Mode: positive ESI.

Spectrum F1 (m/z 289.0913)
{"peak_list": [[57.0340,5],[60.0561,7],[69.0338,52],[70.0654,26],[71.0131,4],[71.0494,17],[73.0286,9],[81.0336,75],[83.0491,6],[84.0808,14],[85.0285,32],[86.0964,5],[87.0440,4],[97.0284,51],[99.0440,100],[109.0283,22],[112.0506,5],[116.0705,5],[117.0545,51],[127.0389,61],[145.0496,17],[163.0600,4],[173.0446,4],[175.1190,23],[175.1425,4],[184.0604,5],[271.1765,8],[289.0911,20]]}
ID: Losses from the precursor: C6H10O5 to 127.0389, C6H12O6 to 109.0283. Small ions: 127.0389 C6H7O3+, 117.0545 C5H9O3+, 112.0506 C4H6N3O+, 109.0283 C6H5O2+, 99.0440 C5H7O2+, 97.0284 C5H5O2+, 85.0285 C4H5O2+, 84.0808 C5H10N+, 83.0491 C5H7O+, 81.0336 C5H5O+, 73.0286 C3H5O2+, 71.0494 C4H7O+, 70.0654 C4H8N+, 69.0338 C4H5O+, 57.0340 C3H5O+. No formula scored well. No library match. Retention time: 0.3 min.

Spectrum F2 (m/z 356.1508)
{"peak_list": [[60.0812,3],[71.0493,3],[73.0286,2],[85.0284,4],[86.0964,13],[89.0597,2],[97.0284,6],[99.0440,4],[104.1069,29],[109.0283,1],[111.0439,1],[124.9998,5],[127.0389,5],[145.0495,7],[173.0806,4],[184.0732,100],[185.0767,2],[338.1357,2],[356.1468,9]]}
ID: Small ions: 104.1069 C5H14NO+, 97.0284 C5H5O2+, 86.0964 C5H12N+. No formula scored well. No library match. Retention time: 0.4 min.

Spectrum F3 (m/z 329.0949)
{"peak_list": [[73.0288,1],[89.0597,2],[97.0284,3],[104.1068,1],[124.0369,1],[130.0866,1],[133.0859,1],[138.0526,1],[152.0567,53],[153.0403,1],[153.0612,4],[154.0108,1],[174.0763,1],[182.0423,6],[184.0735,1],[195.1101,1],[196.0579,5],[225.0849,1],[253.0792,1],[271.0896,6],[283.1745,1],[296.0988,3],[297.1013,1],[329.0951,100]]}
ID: The ion is C11H18N2NaO8+. Another ion of the same compound would help confirm this. Retention time: 0.4 min.

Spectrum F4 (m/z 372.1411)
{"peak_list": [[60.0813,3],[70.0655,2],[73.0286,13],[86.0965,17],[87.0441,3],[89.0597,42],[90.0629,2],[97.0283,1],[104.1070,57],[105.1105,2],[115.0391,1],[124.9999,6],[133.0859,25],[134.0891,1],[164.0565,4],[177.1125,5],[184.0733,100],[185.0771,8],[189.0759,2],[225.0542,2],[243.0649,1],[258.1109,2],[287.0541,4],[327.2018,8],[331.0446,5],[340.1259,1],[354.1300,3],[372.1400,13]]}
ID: Ion C13H27NO9P+, likely [M+H]+ of C13H26NO9P; structure open. Likely class: Glycerophospholipids. Retention time: 0.4 min.
Peaks: m/z 73.0286 C3H5O2+; m/z 86.0965 C5H12N+; m/z 89.0597 C4H9O2+; m/z 104.1070 C5H14NO+; m/z 124.9999 C2H6O4P+; m/z 133.0859 C6H13O3+; m/z 177.1125 C8H17O4+; m/z 184.0733 C5H15NO4P+; m/z 372.1400 C13H27NO9P+ precursor

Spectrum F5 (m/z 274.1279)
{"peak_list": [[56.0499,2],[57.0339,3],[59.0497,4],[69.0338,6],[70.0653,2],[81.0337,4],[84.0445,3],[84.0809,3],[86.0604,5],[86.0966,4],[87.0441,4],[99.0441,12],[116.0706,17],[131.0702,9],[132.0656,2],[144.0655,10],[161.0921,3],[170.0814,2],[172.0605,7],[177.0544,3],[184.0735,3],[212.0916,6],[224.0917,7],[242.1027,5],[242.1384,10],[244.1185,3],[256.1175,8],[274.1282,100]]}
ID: Ion formula probably C12H20NO6+. A better scan would help confirm this. Retention time: 0.5 min.
Peaks: m/z 56.0499 C3H6N+; m/z 57.0339 C3H5O+; m/z 59.0497 C3H7O+; m/z 69.0338 C4H5O+; m/z 70.0653 C4H8N+; m/z 81.0337 C5H5O+; m/z 84.0445 C4H6NO+; m/z 84.0809 C5H10N+; m/z 86.0604 C4H8NO+; m/z 86.0966 C5H12N+; m/z 87.0441 C4H7O2+; m/z 99.0441 C5H7O2+; m/z 116.0706 C5H10NO2+; m/z 131.0702 C6H11O3+; m/z 132.0656 C5H10NO3+; m/z 144.0655 C6H10NO3+; m/z 170.0814 C8H12NO3+; m/z 172.0605 C7H10NO4+; m/z 177.0544 C10H9O3+ (loss of C2H11NO3); m/z 184.0735 C9H12O4+•; m/z 212.0916 C10H14NO4+ (loss of C2H6O2); m/z 224.0917 C11H14NO4+ (loss of CH6O2); m/z 242.1027 C11H16NO5+ (loss of CH4O); m/z 244.1185 C11H18NO5+ (loss of CH2O); m/z 256.1175 C12H18NO5+ (loss of H2O); m/z 274.1282 C12H20NO6+ precursor

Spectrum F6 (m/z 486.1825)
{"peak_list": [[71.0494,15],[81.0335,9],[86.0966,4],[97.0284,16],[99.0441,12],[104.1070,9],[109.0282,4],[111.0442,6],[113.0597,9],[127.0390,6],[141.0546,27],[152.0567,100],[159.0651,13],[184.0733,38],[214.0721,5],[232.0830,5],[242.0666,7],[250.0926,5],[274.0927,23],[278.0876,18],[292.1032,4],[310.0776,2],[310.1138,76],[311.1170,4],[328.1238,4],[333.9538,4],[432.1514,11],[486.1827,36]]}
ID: Losses from the precursor: 3 H2O to 432.1514. Small ions: 141.0546 C7H9O3+, 127.0390 C6H7O3+, 113.0597 C6H9O2+, 111.0442 C6H7O2+, 104.1070 C5H14NO+, 99.0441 C5H7O2+, 97.0284 C5H5O2+, 81.0335 C5H5O+, 71.0494 C4H7O+. No formula scored well. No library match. Retention time: 0.5 min.

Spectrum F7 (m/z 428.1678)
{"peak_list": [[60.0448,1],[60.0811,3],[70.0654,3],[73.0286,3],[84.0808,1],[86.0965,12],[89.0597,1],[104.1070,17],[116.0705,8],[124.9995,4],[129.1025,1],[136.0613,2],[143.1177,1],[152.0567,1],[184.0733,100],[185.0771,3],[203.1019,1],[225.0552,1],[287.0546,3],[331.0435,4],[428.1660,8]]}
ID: Ion C16H31NO10P+, likely [M+H]+ of C16H30NO10P; structure open. Likely class: Glycerophospholipids. Retention time: 0.5 min.
Peaks: m/z 86.0965 C5H12N+; m/z 104.1070 C5H14NO+; m/z 116.0705 C5H10NO2+; m/z 124.9995 C2H6O4P+; m/z 184.0733 C5H15NO4P+; m/z 428.1660 C16H31NO10P+ precursor
Candidates for C16H30NO10P [M+H]+, with the chance of each: CC(=O)OC(COC(=O)CCCCC(=O)O)COP(=O)([O-])OCC[N+](C)(C)C (in silico), p=5%; CC(=O)OCC(COP(=O)([O-])OCC[N+](C)(C)C)OC(=O)CCCCC(=O)O (in silico), p=4%; C[N+](C)(C)CCOP(=O)([O-])OCC(OC(=O)CCCCCCC(=O)O)C(=O)O (in silico), p=3%; something else, p=88%

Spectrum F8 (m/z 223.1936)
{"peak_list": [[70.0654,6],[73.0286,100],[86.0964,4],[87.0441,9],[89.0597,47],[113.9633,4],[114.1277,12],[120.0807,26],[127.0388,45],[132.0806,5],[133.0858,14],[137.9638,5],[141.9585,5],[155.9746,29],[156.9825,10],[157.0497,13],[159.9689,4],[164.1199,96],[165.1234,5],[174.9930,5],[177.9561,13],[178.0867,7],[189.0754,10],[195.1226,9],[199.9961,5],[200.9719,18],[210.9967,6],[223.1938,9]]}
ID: Losses from the precursor: C3H9N to 164.1199. Small ions: 114.1277 C7H16N+, 70.0654 C4H8N+. No formula scored well. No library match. Retention time: 0.5 min.

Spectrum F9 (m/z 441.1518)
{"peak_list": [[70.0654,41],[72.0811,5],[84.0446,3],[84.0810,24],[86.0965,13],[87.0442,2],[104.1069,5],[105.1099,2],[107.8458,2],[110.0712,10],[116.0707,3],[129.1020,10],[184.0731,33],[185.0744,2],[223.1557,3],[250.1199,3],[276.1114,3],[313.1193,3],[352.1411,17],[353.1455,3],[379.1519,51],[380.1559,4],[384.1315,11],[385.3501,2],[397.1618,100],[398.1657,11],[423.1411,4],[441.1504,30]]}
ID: Losses from the precursor: CO2 to 397.1618. Small ions: 110.0712 C5H8N3+, 86.0965 C5H12N+, 84.0810 C5H10N+, 72.0811 C4H10N+, 70.0654 C4H8N+. Ranked ion formulas (unconfirmed): C20H21N6O6+, score 0.30. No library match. Retention time: 1.5 min.

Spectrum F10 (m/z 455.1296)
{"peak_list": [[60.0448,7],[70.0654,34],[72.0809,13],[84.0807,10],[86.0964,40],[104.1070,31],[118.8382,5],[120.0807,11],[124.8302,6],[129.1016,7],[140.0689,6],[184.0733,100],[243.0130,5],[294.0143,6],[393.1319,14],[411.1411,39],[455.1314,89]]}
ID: Losses from the precursor: CO2 to 411.1411. Small ions: 120.0807 C8H10N+, 104.1070 C5H14NO+, 86.0964 C5H12N+, 84.0807 C5H10N+, 72.0809 C4H10N+, 70.0654 C4H8N+, 60.0448 C2H6NO+. No formula scored well. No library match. Retention time: 1.5 min.

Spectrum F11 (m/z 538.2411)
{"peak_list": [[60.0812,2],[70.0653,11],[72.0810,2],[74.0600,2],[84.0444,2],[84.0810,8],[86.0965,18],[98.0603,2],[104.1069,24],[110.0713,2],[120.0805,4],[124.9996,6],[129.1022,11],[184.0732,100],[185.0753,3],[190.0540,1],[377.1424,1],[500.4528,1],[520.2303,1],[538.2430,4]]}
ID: Small ions: 129.1022 C6H13N2O+, 104.1069 C5H14NO+, 86.0965 C5H12N+, 84.0810 C5H10N+, 70.0653 C4H8N+. No formula scored well. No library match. Retention time: 1.8 min.

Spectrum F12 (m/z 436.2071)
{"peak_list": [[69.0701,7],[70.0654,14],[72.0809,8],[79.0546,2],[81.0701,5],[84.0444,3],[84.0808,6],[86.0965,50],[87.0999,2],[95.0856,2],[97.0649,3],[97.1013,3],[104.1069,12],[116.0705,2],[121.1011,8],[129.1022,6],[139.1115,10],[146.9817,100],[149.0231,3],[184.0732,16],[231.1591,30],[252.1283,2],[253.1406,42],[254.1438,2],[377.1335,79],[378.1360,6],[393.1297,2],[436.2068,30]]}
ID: A weak lead: LPC 9:0;O, C17H36NO8P, [M+Na]+. Retention time: 1.9 min.
Peaks: m/z 69.0701 C5H9+; m/z 70.0654 C4H8N+; m/z 72.0809 C4H10N+; m/z 81.0701 C6H9+; m/z 84.0808 C5H10N+; m/z 86.0965 C5H12N+; m/z 104.1069 C5H14NO+; m/z 121.1011 C9H13+; m/z 139.1115 C9H15O+; m/z 146.9817 C2H5NaO4P+; m/z 231.1591 C12H23O4+; m/z 253.1406 C12H22NaO4+; m/z 377.1335 C14H27NaO8P+ (loss of C3H9N); m/z 436.2068 C17H36NNaO8P+ precursor

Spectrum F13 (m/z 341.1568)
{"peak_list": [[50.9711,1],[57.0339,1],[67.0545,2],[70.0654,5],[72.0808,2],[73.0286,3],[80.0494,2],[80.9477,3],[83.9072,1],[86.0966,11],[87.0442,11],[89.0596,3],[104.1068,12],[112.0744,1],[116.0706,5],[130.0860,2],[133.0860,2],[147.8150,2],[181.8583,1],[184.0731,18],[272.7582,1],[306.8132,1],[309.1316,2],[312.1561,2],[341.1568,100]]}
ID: Small ions: 133.0860 C6H13O3+, 116.0706 C5H10NO2+, 104.1068 C5H14NO+, 89.0596 C4H9O2+, 87.0442 C4H7O2+, 86.0966 C5H12N+, 80.0494 C5H6N+, 73.0286 C3H5O2+, 72.0808 C4H10N+, 70.0654 C4H8N+, 67.0545 C5H7+, 57.0339 C3H5O+. No formula scored well. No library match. Retention time: 2.0 min.

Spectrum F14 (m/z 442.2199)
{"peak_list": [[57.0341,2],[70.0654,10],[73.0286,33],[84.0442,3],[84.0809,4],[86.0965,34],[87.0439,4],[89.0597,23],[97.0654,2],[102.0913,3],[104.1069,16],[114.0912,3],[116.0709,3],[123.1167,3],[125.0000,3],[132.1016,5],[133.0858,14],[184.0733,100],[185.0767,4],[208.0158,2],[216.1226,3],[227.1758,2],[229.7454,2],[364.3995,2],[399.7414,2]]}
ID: Ion formula probably C18H37NO9P+. Likely class: Glycerophospholipids. Retention time: 2.1 min.
Peaks: m/z 70.0654 C4H8N+; m/z 73.0286 C3H5O2+; m/z 86.0965 C5H12N+; m/z 89.0597 C4H9O2+; m/z 104.1069 C5H14NO+; m/z 132.1016 C6H14NO2+; m/z 133.0858 C6H13O3+; m/z 184.0733 C5H15NO4P+

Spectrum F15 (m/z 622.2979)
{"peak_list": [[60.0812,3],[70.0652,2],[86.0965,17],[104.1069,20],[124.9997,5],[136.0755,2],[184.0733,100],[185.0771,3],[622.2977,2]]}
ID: Small ions: 104.1069 C5H14NO+, 86.0965 C5H12N+. Ranked ion formulas (unconfirmed): C33H45NNaO9+, score 0.36. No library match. Retention time: 2.2 min.

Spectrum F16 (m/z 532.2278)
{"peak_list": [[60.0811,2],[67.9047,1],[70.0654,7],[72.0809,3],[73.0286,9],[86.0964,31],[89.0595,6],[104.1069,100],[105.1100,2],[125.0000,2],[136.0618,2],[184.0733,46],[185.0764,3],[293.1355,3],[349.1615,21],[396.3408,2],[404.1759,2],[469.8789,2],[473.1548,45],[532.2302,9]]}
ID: Losses from the precursor: C3H9N to 473.1548. Small ions: 104.1069 C5H14NO+, 89.0595 C4H9O2+, 86.0964 C5H12N+, 73.0286 C3H5O2+, 70.0654 C4H8N+. Ranked ion formulas (unconfirmed): C26H34N3O9+, score 0.24. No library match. Retention time: 2.3 min.

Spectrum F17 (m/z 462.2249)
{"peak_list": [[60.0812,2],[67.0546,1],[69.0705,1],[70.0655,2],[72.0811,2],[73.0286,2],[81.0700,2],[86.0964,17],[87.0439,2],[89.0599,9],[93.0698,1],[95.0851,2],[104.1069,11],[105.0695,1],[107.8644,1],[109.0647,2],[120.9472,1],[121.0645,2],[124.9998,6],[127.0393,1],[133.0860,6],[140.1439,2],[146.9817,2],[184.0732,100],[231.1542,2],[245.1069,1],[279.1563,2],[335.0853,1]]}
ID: Ranked ion formulas (unconfirmed): C21H37NO8P+, score 0.67. If right, neutral C21H36NO8P, [M+H]+. Assuming C21H37NO8P+: fragments: 184.0732 C5H15NO4P+, 133.0860 C6H13O3+, 124.9998 C2H6O4P+, 104.1069 C5H14NO+, 89.0599 C4H9O2+, 86.0964 C5H12N+. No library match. Retention time: 2.4 min.

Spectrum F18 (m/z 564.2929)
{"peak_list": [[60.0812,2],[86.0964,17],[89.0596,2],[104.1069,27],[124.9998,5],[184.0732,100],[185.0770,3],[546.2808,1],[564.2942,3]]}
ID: Ion formula probably C26H47NO10P+. Retention time: 2.5 min.
Peaks: m/z 86.0964 C5H12N+; m/z 104.1069 C5H14NO+; m/z 124.9998 C2H6O4P+; m/z 184.0732 C5H15NO4P+; m/z 564.2942 C26H47NO10P+ precursor

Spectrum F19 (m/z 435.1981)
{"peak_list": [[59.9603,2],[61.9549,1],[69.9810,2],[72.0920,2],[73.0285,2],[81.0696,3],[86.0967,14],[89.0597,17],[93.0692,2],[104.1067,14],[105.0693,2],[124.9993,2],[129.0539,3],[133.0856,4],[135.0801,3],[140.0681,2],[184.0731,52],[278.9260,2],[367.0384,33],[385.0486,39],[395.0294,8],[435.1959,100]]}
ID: Small ions: 104.1067 C5H14NO+, 89.0597 C4H9O2+, 86.0967 C5H12N+. No formula scored well. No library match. Retention time: 2.6 min.

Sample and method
Source given for the study: environmental samples
Instrument: Q Exactive
Study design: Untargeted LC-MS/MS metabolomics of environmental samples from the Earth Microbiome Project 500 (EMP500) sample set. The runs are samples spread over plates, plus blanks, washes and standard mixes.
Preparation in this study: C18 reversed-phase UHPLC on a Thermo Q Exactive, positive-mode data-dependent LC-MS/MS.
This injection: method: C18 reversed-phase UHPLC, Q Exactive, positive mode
Project: EMP 500 Metabolomics
Keywords: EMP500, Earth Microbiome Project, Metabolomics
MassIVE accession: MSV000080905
